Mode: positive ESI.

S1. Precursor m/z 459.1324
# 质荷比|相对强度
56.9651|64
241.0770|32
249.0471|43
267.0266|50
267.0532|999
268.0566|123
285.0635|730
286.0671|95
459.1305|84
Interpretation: Ranked ion formulas (unconfirmed): C21H23N4O6S+ (score 0.14, explains 93%). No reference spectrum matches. Retention time: 3.2 min.

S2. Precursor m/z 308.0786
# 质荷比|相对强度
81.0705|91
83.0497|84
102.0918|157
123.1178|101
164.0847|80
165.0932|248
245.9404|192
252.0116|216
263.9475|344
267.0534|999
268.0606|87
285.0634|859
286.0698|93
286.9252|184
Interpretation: Small ions: 102.0918 C5H12NO+, 83.0497 C5H7O+, 81.0705 C6H9+. No formula scored well. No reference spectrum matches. Retention time: 3.2 min.

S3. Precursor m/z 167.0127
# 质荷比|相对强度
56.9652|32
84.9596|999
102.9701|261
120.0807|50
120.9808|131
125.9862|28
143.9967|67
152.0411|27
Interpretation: Likely inorganic or metal-containing ion. (p = 0.80). Retention time: 3.3 min.

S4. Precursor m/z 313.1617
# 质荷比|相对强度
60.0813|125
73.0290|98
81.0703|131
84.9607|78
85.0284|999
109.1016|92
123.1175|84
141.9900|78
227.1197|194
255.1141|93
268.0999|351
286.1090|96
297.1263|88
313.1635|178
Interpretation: Small ions: 123.1175 C9H15+, 109.1016 C8H13+, 85.0284 C4H5O2+, 81.0703 C6H9+, 73.0290 C3H5O2+, 60.0813 C3H10N+. No formula scored well. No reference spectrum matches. Retention time: 3.3 min.

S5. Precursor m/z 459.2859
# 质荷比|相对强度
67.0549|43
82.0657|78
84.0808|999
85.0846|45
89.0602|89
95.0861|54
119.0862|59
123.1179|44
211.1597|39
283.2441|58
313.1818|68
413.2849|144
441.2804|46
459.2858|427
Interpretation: Small ions: 119.0862 C9H11+, 95.0861 C7H11+, 89.0602 C4H9O2+, 84.0808 C5H10N+, 82.0657 C5H8N+. No formula scored well. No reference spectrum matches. Retention time: 3.3 min.

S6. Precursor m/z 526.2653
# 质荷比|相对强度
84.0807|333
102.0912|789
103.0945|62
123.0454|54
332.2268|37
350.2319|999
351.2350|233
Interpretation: Precursor loses C6H8O6 to 350.2319. Small ions: 84.0807 C5H10N+. No formula scored well. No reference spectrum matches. Retention time: 3.3 min.

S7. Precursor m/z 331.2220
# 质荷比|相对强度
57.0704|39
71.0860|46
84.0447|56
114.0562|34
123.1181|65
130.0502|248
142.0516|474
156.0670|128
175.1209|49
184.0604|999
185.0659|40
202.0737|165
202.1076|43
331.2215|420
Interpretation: Ion C16H31N2O5+, likely [M+H]+ of C16H30N2O5; structure open. Retention time: 3.3 min.

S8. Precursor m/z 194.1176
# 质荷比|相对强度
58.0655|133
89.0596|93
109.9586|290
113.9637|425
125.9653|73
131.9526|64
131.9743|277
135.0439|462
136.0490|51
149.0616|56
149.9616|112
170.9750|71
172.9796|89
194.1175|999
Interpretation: Ion formula probably C11H16NO2+. Retention time: 3.4 min.

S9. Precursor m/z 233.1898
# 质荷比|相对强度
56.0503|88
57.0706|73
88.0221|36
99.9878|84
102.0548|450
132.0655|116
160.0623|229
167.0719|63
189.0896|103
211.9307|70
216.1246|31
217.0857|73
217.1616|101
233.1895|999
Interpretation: Ion formula probably C16H25O+. This spectrum alone may not be enough to confirm it. Some main peaks are unassigned, so the spectrum may be mixed. Retention time: 3.4 min.

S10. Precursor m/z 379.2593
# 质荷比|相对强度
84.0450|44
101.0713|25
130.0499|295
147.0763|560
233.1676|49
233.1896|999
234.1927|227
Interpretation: Ranked ion formulas (unconfirmed): C21H35N2O4+ (score 0.79, explains 88%). Top candidate: [M+H]+ of C21H34N2O4. If C21H35N2O4+: assigned ions: 233.1896 C16H25O+, 147.0763 C5H11N2O3+, 130.0499 C5H8NO3+, 84.0450 C4H6NO+. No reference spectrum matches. Retention time: 3.4 min.

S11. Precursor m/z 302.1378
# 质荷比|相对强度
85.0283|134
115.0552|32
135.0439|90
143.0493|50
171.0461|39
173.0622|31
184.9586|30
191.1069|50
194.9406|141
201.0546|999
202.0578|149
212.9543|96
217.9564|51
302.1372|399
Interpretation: Ion formula probably C17H20NO4+. Class: Benzodioxoles. (p = 0.74). Retention time: 3.4 min.
Peaks: 302.1372 C17H20NO4+ (precursor); 201.0546 C12H9O3+; 191.1069 C12H15O2+; 143.0493 C10H7O+; 135.0439 C8H7O2+; 85.0283 C4H5O2+

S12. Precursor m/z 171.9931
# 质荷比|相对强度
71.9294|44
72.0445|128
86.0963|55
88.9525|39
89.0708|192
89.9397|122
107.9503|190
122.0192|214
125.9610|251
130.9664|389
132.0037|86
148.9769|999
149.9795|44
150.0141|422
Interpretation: Likely inorganic or metal-containing ion. (p = 0.80). Retention time: 3.4 min.

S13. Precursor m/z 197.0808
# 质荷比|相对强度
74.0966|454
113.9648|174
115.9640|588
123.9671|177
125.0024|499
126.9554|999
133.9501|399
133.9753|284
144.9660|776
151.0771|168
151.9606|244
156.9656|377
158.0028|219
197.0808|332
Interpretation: Reads as calcium adduct ion (CaC5H16N3ONa+). (p = 0.65). Retention time: 3.4 min.

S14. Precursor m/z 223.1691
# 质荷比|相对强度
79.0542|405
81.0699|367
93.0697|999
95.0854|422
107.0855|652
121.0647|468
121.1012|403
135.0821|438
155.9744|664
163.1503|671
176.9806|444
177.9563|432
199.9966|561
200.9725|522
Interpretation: Ion formula C14H23O2+; adduct and structure open. Retention time: 3.4 min.

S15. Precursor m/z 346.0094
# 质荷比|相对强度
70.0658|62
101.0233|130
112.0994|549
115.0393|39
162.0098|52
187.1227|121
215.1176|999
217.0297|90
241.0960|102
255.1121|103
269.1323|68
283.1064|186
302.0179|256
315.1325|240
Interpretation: Small ions: 101.0233 C4H5O3+, 70.0658 C4H8N+. No formula scored well. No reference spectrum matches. Retention time: 3.4 min.

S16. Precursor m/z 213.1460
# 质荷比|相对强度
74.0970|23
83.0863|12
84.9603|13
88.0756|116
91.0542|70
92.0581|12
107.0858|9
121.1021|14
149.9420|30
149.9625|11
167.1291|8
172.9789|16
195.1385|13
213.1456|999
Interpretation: Ion formula C10H22NaO3+; adduct and structure open. Another ion of the same compound would help confirm this. Retention time: 3.4 min.

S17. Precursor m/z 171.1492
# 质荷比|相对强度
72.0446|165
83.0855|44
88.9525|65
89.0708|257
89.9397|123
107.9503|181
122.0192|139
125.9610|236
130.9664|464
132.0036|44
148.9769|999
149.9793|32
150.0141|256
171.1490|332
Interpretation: Ion formula probably C9H19N2O+. Some main peaks are unassigned, so the spectrum may be mixed. Retention time: 3.4 min.

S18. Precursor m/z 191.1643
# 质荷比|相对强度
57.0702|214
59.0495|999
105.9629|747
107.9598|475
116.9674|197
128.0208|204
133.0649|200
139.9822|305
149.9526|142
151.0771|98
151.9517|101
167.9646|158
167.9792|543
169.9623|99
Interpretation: Ion formula probably C10H23O3+. Some main peaks are unassigned, so the spectrum may be mixed. Retention time: 3.4 min.

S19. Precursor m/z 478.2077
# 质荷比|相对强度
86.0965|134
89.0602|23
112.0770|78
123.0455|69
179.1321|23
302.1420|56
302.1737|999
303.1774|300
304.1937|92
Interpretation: Ion formula probably C24H32NO9+. A better scan would help confirm this. (p = 0.66). Retention time: 3.5 min.
Peaks: 302.1737 C18H24NO3+; 86.0965 C5H12N+

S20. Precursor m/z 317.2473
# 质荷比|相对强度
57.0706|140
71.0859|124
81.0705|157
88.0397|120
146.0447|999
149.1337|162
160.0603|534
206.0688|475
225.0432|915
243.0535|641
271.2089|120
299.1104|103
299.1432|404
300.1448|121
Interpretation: Small ions: 88.0397 C3H6NO2+, 81.0705 C6H9+, 71.0859 C5H11+, 57.0706 C4H9+. No formula scored well. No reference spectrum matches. Retention time: 3.5 min.

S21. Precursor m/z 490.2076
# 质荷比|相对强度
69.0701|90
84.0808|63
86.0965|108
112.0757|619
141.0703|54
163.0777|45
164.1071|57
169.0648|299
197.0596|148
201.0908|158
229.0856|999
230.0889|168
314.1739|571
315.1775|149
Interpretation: Ion C25H32NO9+, likely [M+H]+ of C25H31NO9; structure open. (p = 0.89). Retention time: 3.5 min.
Structure candidates for C25H31NO9 [M+H]+, most likely first: COc1cc(C=CC=CC=CC(=O)N2CCCCC2)ccc1OC1OC(C(=O)O)C(O)C(O)C1O (in silico) (15%); not listed (85%)
Peaks: 314.1739 C19H24NO3+; 229.0856 C14H13O3+; 201.0908 C13H13O2+; 197.0596 C13H9O2+; 169.0648 C12H9O+; 164.1071 C10H14NO+; 141.0703 C11H9+; 112.0757 C6H10NO+; 86.0965 C5H12N+; 84.0808 C5H10N+; 69.0701 C5H9+

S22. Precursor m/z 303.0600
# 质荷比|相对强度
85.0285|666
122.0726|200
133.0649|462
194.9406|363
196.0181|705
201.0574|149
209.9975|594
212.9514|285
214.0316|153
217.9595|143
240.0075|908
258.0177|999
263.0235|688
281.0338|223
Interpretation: Reads as iron adduct ion (FeC11H21NO3S+). (p = 0.62). Retention time: 3.5 min.

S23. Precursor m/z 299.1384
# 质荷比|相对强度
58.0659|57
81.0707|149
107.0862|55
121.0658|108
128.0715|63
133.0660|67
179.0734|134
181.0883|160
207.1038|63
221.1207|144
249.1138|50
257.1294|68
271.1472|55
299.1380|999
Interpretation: Ion formula probably C17H19N2O3+. A better scan would help confirm this. (p = 0.66). Retention time: 3.5 min.
Peaks: 299.1380 C17H19N2O3+ (precursor); 257.1294 C15H17N2O2+ (loss of C2H2O); 221.1207 C16H15N+•; 207.1038 C15H13N+•; 181.0883 C13H11N+•; 179.0734 C13H9N+•; 128.0715 C6H10NO2+; 107.0862 C8H11+; 81.0707 C6H9+; 58.0659 C3H8N+

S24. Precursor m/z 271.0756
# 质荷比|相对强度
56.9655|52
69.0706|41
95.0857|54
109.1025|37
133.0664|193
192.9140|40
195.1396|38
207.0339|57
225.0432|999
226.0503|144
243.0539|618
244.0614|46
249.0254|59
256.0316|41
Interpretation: Likely siloxane background ion. (p = 0.95). Retention time: 3.5 min.

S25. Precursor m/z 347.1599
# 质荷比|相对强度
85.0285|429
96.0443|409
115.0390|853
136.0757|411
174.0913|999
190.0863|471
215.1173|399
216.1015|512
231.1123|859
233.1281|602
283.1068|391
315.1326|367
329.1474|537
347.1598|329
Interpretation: Ion C18H23N2O5+, likely [M+H]+ of C18H22N2O5; structure open. (p = 0.86). Retention time: 3.5 min.
Peaks: 347.1598 C18H23N2O5+ (precursor); 315.1326 C17H19N2O4+ (loss of CH4O); 283.1068 C16H15N2O3+ (loss of C2H8O2); 233.1281 C13H17N2O2+; 231.1123 C13H15N2O2+; 216.1015 C13H14NO2+; 215.1173 C13H15N2O+; 190.0863 C11H12NO2+; 174.0913 C11H12NO+; 136.0757 C8H10NO+; 115.0390 C5H7O3+; 96.0443 C5H6NO+; 85.0285 C4H5O2+

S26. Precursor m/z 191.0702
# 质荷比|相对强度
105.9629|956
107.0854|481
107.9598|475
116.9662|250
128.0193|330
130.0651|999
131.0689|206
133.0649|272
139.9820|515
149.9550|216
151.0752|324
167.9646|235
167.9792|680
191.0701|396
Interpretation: Ion formula probably C11H11O3+. A better scan would help confirm this. Some main peaks are unassigned, so the spectrum may be mixed. Retention time: 3.5 min.

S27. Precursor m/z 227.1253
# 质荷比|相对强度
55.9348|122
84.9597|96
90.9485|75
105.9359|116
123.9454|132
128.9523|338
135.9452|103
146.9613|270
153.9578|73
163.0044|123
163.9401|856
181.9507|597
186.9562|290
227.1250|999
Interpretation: Likely inorganic or metal-containing ion. (p = 0.80). Retention time: 3.5 min.

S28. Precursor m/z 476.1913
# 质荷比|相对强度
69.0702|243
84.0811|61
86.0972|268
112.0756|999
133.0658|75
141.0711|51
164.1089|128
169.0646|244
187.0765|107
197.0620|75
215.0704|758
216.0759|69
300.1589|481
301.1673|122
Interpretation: Ion C24H30NO9+, likely [M+H]+ of C24H29NO9; structure open. (p = 0.85). Retention time: 3.6 min.
Peaks: 301.1673 C18H23NO3+•; 300.1589 C18H22NO3+; 215.0704 C13H11O3+; 169.0646 C12H9O+; 112.0756 C6H10NO+; 86.0972 C5H12N+; 84.0811 C5H10N+; 69.0702 C5H9+

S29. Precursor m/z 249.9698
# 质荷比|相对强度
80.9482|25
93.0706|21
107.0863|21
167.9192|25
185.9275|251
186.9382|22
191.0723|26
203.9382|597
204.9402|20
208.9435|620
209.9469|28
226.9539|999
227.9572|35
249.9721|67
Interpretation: Likely inorganic or metal-containing ion. (p = 0.80). Retention time: 3.6 min.

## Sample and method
Sample origin: Homo sapiens
MS platform: Q Exactive
Preparation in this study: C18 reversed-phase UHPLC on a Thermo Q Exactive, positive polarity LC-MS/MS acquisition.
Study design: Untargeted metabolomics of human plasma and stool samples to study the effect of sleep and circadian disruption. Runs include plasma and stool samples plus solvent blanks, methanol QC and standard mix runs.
Material: blood plasma
Method: C18 RP-UHPLC, positive mode, Q Exactive
Data set: ONR HumanStudy
Keywords: Sleep
MassIVE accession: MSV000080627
